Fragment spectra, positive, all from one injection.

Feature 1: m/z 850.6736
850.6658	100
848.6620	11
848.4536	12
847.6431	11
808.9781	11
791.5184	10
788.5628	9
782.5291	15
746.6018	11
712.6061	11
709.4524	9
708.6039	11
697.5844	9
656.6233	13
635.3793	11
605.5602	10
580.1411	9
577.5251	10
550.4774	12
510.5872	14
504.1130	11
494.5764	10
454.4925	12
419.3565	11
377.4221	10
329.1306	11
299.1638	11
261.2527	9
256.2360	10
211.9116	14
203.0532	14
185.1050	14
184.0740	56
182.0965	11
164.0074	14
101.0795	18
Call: Best ion formula, uncertain: C50H93NO7P+. A better scan would help confirm this. Retention 11.3 min.

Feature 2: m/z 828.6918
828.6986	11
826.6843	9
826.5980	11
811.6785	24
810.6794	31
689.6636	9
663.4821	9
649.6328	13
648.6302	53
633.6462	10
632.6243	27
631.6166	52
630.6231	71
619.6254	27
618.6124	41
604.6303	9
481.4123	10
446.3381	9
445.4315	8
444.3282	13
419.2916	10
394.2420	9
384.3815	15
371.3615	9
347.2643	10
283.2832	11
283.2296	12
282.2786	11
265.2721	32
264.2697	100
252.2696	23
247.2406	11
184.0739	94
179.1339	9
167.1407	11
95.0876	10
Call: Losses from the precursor: H2O to 810.6794, C6H12O6 to 648.6302. Retention 11.5 min.

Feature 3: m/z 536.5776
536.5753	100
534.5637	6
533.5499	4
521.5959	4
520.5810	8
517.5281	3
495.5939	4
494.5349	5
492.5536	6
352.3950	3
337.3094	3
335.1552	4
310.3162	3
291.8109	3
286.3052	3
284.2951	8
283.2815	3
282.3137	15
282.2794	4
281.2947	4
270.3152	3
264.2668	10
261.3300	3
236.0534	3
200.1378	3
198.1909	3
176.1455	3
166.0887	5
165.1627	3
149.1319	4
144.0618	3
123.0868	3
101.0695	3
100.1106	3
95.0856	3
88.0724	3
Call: Best ion formula, uncertain: C36H74NO+. A better scan would help confirm this. Retention 11.5 min.

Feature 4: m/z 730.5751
686.2219	13
685.6024	14
679.4434	13
655.3397	13
591.5478	23	C35H76O4P+
589.5465	29
550.5402	14
520.5225	19
494.5450	15
418.3920	15
392.2936	49
364.2354	13
340.2881	42
339.2891	100	C21H39O3+
337.2726	28	C21H37O3+
308.3022	22
282.2835	14
266.2822	16	C18H36N+
264.2670	20	C18H34N+
252.2801	16
245.2232	13
237.1171	13
231.0771	15	C10H16O4P+
225.8582	13
225.2253	14
209.1915	17
205.2029	15
184.0721	53	C5H15NO4P+
176.1109	13
142.0265	13
135.1143	14
123.1109	16
109.1006	16	C8H13+
97.0989	24
97.0768	14
96.0688	14
Call: Best ion formula, uncertain: C41H81NO7P+. Confidence 0.87. Retention 11.5 min.

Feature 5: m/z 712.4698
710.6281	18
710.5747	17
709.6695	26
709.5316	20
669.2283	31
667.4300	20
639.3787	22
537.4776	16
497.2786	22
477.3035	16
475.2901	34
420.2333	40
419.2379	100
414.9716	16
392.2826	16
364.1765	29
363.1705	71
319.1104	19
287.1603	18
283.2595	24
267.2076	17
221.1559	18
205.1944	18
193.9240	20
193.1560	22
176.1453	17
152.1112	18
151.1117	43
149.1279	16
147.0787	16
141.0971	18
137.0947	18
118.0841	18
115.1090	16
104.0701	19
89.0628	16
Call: Low-mass fragments fit 149.1279 C6H17N2O2+, 104.0701 C4H10NO2+. Retention 11.6 min.

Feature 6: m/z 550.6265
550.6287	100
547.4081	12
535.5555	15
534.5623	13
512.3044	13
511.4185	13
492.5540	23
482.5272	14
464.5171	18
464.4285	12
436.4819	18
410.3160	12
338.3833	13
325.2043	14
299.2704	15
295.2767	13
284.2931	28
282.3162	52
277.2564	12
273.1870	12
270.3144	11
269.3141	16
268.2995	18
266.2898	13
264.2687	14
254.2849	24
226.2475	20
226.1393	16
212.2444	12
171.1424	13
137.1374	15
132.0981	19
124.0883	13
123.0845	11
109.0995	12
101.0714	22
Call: Best ion formula, uncertain: C38H80N+. A better scan would help confirm this. Much of the strong signal is not assigned to this ion. Retention 11.7 min.

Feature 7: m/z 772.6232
770.8505	8
768.7493	8
731.6749	11
713.6429	8
711.5021	9
677.4551	7
634.5071	7
633.6661	8
633.5110	8
632.5908	8
629.5098	10
542.5445	8
520.5705	7
508.3882	8
495.5798	8
494.5781	11
463.2465	9
419.2381	10
335.3257	9
313.2676	8
267.2334	8
267.1815	9
265.2514	8	C18H33O+
247.2506	12
186.0743	11
185.0756	10
184.1082	10
184.0741	100	C5H15NO4P+
173.1662	10
164.0103	15	C4H7NO4P+
146.9782	11
124.9994	8	C2H6O4P+
123.1152	8
108.0794	7
99.1184	8
86.0957	10	C5H12N+
Call: Ion C44H87NO7P+, likely [M+H]+ of C44H86NO7P; structure open. Confidence 0.89. Retention 11.7 min.

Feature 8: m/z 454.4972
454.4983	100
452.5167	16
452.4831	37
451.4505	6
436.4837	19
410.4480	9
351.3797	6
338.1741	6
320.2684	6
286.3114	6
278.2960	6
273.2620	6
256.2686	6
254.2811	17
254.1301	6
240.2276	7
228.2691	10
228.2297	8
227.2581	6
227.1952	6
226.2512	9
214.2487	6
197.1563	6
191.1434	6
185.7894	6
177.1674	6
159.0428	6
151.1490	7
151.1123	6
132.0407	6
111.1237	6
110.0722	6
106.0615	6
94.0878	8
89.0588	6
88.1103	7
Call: Best ion formula, uncertain: C30H64NO+. Retention 11.8 min.

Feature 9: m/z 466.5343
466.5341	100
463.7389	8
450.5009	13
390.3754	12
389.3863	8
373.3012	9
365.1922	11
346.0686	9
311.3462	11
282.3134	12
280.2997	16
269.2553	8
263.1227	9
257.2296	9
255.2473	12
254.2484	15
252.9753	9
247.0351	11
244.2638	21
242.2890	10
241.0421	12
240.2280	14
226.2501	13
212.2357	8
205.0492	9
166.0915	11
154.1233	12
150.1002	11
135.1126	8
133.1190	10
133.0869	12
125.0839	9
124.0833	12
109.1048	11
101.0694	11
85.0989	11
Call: Best ion formula, uncertain: C32H68N+. Much of the strong signal is not assigned to this ion. Retention 11.8 min.

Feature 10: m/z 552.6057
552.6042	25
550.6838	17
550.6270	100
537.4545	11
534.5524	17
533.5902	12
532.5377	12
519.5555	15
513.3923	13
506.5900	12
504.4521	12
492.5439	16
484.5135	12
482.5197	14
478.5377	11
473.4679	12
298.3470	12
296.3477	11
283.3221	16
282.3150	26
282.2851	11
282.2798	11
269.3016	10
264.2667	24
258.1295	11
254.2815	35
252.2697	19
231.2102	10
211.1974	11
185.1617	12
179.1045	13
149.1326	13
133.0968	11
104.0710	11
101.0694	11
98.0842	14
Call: Best ion formula, uncertain: C37H78NO+. A better scan would help confirm this. Much of the strong signal is not assigned to this ion. Retention 11.9 min.

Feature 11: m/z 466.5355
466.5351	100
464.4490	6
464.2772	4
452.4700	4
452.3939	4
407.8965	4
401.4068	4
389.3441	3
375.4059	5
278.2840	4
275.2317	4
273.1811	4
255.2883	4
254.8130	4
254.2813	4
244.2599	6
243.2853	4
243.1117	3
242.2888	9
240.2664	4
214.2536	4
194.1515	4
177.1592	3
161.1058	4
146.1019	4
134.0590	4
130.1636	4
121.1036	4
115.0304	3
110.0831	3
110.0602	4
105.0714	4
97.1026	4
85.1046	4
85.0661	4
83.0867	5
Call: Best ion formula, uncertain: C32H68N+. Retention 12.4 min.

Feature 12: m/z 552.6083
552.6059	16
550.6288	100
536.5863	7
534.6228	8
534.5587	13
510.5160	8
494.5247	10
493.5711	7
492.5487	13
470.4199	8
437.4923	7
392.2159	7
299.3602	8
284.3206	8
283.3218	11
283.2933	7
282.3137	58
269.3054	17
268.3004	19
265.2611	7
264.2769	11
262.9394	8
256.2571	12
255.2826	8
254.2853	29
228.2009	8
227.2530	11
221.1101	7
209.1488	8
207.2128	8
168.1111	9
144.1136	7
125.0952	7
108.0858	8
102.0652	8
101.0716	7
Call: Best ion formula, uncertain: C37H78NO+. A better scan would help confirm this. Retention 12.4 min.

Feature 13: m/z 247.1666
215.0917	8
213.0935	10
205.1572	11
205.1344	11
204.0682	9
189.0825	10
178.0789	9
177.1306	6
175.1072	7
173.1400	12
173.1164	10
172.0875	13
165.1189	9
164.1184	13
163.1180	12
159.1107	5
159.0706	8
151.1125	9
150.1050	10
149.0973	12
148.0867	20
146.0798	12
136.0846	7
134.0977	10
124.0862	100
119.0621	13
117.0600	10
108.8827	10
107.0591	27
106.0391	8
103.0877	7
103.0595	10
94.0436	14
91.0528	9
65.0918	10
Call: Ion formula C12H19N6+; adduct and structure open. Retention 12.5 min.

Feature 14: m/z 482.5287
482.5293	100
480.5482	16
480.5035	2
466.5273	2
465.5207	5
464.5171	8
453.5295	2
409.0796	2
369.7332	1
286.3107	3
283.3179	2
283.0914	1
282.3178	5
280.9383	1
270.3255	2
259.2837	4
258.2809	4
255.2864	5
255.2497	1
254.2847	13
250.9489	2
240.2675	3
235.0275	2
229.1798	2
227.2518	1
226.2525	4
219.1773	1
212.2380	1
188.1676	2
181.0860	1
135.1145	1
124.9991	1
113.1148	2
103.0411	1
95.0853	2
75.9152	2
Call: Ion formula C32H68NO+; adduct and structure open. A better scan would help confirm this. Retention 12.5 min.

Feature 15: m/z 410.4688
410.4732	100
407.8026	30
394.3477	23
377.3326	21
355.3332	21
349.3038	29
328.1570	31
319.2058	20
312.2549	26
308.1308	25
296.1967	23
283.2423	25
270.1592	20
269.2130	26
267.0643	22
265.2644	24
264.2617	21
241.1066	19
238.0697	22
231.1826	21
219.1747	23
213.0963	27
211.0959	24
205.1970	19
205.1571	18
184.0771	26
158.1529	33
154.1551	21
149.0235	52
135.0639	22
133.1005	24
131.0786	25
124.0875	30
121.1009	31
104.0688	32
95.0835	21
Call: Low-mass fragments fit 133.1005 C10H13+, 121.1009 C9H13+. Retention 12.6 min.

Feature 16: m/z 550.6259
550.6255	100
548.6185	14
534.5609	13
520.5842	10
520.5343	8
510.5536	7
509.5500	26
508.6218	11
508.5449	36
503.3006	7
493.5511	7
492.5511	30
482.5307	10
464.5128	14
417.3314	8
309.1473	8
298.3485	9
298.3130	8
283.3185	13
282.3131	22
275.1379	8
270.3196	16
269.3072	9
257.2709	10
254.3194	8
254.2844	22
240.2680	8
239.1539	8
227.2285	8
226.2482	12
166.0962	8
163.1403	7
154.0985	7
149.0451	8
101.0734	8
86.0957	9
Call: Best ion formula, uncertain: C38H80N+. A better scan would help confirm this. Much of the strong signal is not assigned to this ion. Retention 12.7 min.

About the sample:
Species named by the depositors: Pseudomonas aeruginosa group
MS platform: maXis
Health: cystic fibrosis
Material: sputum culture in artificial CF medium
Setting: pH 5.5
Dataset: WinCF pH Experiments
Accession: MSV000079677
